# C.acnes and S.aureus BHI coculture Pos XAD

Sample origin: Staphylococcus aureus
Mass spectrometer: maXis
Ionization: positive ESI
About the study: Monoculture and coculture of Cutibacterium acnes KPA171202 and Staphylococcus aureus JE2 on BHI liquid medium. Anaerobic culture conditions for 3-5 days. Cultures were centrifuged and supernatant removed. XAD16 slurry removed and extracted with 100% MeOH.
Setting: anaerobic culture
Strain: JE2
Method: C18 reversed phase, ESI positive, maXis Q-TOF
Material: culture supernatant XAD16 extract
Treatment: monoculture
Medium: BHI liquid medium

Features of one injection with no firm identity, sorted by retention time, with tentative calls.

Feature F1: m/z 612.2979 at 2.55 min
(454.230,9999)
(357.176,3918)
(187.107,3047) (C8H15N2O3+)
(455.231,2673)
(268.128,1698)
(155.080,1241) (C7H11N2O2+)
(612.307,1185)
(256.128,988)
(426.199,934) (C23H28N3O5+ (C3H14N4O5 lost))
(244.128,804)
(358.179,702)
(171.075,650) (C7H11N2O3+)
(142.049,616) (C6H8NO3+)
(159.075,604) (C6H11N2O3+)
(511.248,560) (C22H35N6O8+ (C4H7NO2 lost))
(127.084,529)
(211.107,460)
(456.234,401)
(594.281,391)
(238.115,386)
(269.130,379)
(325.150,344)
Annotation?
Tentative composition C26H42N7O10+.

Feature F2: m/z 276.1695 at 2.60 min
(259.143,9999)
(175.085,7172) (C10H11N2O+ (C5H11NO lost))
(120.079,4853) (C8H10N+ (C7H12N2O2 lost))
(231.148,4536) (C14H19N2O+ (CH3NO lost))
(186.126,3654) (C13H16N+ (C2H6N2O2 lost))
(276.169,1383) (precursor)
(260.147,1305)
(203.080,1265) (C11H11N2O2+ (C4H11N lost))
(112.074,1119) (C6H10NO+ (C9H12N2O lost))
(214.124,1046)
(176.088,831)
(232.150,804)
(147.090,737) (C9H11N2+ (C6H11NO2 lost))
(130.063,687) (C9H8N+ (C6H14N2O2 lost))
(121.081,521)
(187.132,513)
(158.059,504) (C10H8NO+ (C5H14N2O lost))
(113.033,500) (C4H5N2O2+ (C11H17N lost))
(204.085,489)
(103.052,486)
(168.085,373)
(146.057,324)
Best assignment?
Ion formula C15H22N3O2+; adduct and structure open.
Structure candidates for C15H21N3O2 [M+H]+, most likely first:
  3-(4-aminobutyl)-6-benzylpiperazine-2,5-dione, NCCCCC1NC(=O)C(Cc2ccccc2)NC1=O, p=0.18
  CC(C)(N)CC1NC(=O)C(Cc2ccccc2)NC1=O (in silico), p=0.03
  not listed, p=0.79

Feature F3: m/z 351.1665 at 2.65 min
(120.079,9999) (C8H10N+)
(130.048,4765) (C5H8NO3+)
(177.101,4018) (C10H13N2O+ (C6H10N2O4 lost))
(147.075,2143) (C5H11N2O3+)
(121.082,890)
(110.070,671) (C5H8N3+)
(101.070,586) (C4H9N2O+)
(178.101,513)
(252.102,392)
(103.052,367)
(188.074,338)
(136.073,301)
(131.052,298)
(267.136,296)
(148.075,284)
(143.079,283)
(253.115,270)
(108.045,260)
(221.124,253)
(158.094,244)
(237.084,233)
(205.098,224)
Which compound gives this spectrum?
Tentatively Gly-Phe-Gln, NCC(=O)NC(Cc1ccccc1)C(=O)NC(CCC(N)=O)C(=O)O or a related isomer (C16H22N4O5, [M+H]+).
Structure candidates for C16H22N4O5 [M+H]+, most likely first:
  Gly-Phe-Gln, NCC(=O)NC(Cc1ccccc1)C(=O)NC(CCC(N)=O)C(=O)O, p=0.68
  not listed, p=0.32

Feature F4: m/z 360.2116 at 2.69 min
(185.164,9999) (C10H21N2O+ (C6H9NO5 lost))
(120.080,8974) (C8H10N+)
(183.149,4907)
(129.101,3994) (C6H13N2O+)
(148.061,3178)
(245.128,2585)
(247.113,2585)
(231.100,2450) (C14H15O3+ (C2H15N3O3 lost))
(213.089,2224) (C14H13O2+ (C2H17N3O4 lost))
(166.085,2160) (C9H12NO2+ (C7H18N2O4 lost))
(131.051,1926)
(127.084,1855) (C6H11N2O+)
(136.074,1799) (C8H10NO+)
(185.099,1777)
(261.145,1756) (C14H19N3O2+•)
(230.046,1742)
(130.049,1671) (C5H8NO3+)
(232.100,1501)
(201.089,1487) (C13H13O2+ (C3H17N3O4 lost))
(140.083,1466)
(147.115,1459) (C11H15+)
(147.076,1438) (C5H11N2O3+)
What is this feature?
C16H30N3O6+; most likely C16H29N3O6 as [M+H]+. No structure assigned. This scan alone may not settle the call.

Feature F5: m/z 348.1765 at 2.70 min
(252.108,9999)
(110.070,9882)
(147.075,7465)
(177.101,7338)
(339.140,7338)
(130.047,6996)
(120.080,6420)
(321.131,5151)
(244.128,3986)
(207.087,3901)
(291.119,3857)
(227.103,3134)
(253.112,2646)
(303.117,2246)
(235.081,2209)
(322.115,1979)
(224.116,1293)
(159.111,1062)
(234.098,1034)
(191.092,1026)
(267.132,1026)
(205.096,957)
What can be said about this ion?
Precursor loses C2H7N to 303.117. Small ions: 147.075 C5H11N2O3+, 120.080 C8H10N+. Possible markers: 120.080 (phenylalanine immonium).

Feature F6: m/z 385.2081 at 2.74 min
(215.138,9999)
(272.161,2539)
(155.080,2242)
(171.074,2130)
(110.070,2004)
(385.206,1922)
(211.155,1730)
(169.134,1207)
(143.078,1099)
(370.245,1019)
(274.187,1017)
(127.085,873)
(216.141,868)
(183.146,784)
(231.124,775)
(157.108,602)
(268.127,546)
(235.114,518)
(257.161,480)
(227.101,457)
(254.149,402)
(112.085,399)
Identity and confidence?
Small ions: 171.074 C7H11N2O3+, 110.070 C5H8N3+. Possible markers: 110.070 (histidine immonium).

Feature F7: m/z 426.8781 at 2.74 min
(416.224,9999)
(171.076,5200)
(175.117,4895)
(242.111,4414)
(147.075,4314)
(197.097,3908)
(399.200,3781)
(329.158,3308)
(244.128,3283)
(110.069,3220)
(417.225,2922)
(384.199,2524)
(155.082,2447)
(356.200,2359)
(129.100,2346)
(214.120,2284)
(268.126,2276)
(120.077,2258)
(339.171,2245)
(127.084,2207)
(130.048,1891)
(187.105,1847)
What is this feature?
Small ions: 147.075 C5H11N2O3+, 130.048 C5H8NO3+.

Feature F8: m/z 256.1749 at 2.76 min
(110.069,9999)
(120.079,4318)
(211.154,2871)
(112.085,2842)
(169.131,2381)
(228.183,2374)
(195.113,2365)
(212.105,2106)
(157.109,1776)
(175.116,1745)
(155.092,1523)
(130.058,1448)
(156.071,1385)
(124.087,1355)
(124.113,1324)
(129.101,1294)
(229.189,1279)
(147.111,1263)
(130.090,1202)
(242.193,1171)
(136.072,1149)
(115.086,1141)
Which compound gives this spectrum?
Small ions: 147.111 C6H15N2O2+, 115.086 C5H11N2O+.

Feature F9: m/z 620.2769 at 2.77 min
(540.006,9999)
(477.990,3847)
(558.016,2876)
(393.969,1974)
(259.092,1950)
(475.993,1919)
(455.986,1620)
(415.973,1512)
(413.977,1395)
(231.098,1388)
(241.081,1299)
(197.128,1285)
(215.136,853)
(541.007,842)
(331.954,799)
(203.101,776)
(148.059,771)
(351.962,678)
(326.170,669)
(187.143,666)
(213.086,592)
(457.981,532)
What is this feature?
C25H42N5O13+; most likely C25H41N5O13 as [M+H]+. No structure assigned. Much of the strong signal is not assigned to this ion.

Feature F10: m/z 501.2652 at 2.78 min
(198.087,9999)
(187.106,9984) (C8H15N2O3+)
(216.097,3344)
(188.103,3039)
(171.076,1874) (C7H11N2O3+)
(173.091,1748) (C7H13N2O3+)
(143.080,1388) (C6H11N2O2+)
(185.091,1315) (C8H13N2O3+)
(297.157,1306) (C18H21N2O2+)
(211.108,1285) (C13H13N3+•)
(153.063,1054) (C5H7N5O+•)
(202.113,1050)
(238.119,999) (C16H16NO+)
(199.084,934) (C12H11N2O+)
(155.081,932) (C7H11N2O2+)
(501.266,918) (precursor)
(127.086,915) (C6H11N2O+)
(145.095,864)
(212.101,728) (C9H14N3O3+)
(473.273,698)
(129.065,682) (C5H9N2O2+)
(170.090,682) (C7H12N3O2+)
Annotation?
Tentative composition C21H37N6O8+.

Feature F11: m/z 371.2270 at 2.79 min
(197.127,9999) (C10H17N2O2+ (C7H14N2O3 lost))
(371.228,4836) (precursor)
(130.085,4419) (C6H12NO2+)
(147.111,3227) (C6H15N2O2+)
(129.102,3193) (C6H13N2O+)
(203.102,1589) (C8H15N2O4+ (C9H16N2O lost))
(129.065,1533) (C5H9N2O2+)
(127.084,1369)
(198.130,1315)
(110.071,997) (C5H8N3+)
(260.121,946) (C10H18N3O5+ (C7H13N lost))
(155.082,867)
(260.195,775) (C12H26N3O3+ (C5H5NO2 lost))
(175.117,662) (C6H15N4O2+ (C11H16O3 lost))
(120.080,619) (C8H10N+)
(270.180,599)
(131.089,590)
(157.100,566) (C12H13+)
(143.119,518)
(209.136,518) (C9H21O5+ (C8H10N4 lost))
(227.113,498)
(111.076,472)
Which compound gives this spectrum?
C17H31N4O5+; most likely C17H30N4O5 as [M+H]+. No structure assigned.
Structure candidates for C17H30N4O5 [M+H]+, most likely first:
  Pyroglutamylisoleucyllysine, CCC(C)C(NC(=O)C1CCC(=O)N1)C(=O)NC(CCCCN)C(=O)O, p=0.11
  PyroGlu-Leu-Lys, CC(C)CC(NC(=O)C1CCC(=O)N1)C(=O)NC(CCCCN)C(=O)O, p=0.11
  not listed, p=0.78

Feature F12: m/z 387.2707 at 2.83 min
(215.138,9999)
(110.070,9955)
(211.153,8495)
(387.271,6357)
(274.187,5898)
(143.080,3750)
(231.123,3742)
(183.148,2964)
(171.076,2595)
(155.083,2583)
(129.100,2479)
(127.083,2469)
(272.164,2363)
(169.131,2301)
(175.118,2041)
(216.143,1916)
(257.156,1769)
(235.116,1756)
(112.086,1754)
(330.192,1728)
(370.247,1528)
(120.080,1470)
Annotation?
Small ions: 143.080 C6H11N2O2+, 120.080 C8H10N+, 110.070 C5H8N3+. Possible markers: 110.070 (histidine immonium). Ranked ion formulas (unconfirmed): C17H35N6O4+ (score 0.33, explains 77%).

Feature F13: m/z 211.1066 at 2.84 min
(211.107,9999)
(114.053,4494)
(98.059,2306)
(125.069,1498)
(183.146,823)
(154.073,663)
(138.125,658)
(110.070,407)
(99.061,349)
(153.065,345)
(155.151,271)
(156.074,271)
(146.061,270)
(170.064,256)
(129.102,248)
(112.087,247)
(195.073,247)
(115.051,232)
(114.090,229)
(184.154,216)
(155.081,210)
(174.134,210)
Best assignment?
Tentative composition C10H15N2O3+. This scan alone may not settle the call.

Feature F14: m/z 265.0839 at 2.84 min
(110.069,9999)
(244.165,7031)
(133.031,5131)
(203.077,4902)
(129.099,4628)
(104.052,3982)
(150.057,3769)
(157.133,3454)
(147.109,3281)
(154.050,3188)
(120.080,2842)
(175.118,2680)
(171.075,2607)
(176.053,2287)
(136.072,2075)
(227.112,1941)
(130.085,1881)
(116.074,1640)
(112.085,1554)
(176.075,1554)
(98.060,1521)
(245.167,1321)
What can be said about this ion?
Small ions: 157.133 C8H17N2O+, 120.080 C8H10N+, 112.085 C5H10N3+, 98.060 C5H8NO+. Possible markers: 120.080 (phenylalanine immonium).

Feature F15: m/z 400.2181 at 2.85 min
(187.106,9999) (C8H15N2O3+)
(155.079,5087) (C5H9N5O+•)
(127.084,3503)
(129.101,2297) (C6H13N2O+)
(244.128,2269)
(227.102,1289)
(382.202,1283)
(157.100,1162) (C12H13+)
(110.069,1111) (C5H8N3+)
(169.130,976)
(188.108,974)
(171.073,878)
(197.130,835)
(245.129,771)
(173.127,769) (C8H17N2O2+)
(212.104,712) (C14H14NO+ (C3H16N4O5 lost))
(167.084,634) (C13H11+)
(185.090,585) (C8H13N2O3+)
(175.121,513) (C11H15N2+)
(156.080,501)
(199.106,477) (C9H15N2O3+)
(130.050,464)
Identity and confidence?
C17H30N5O6+; most likely C17H29N5O6 as [M+H]+. No structure assigned.
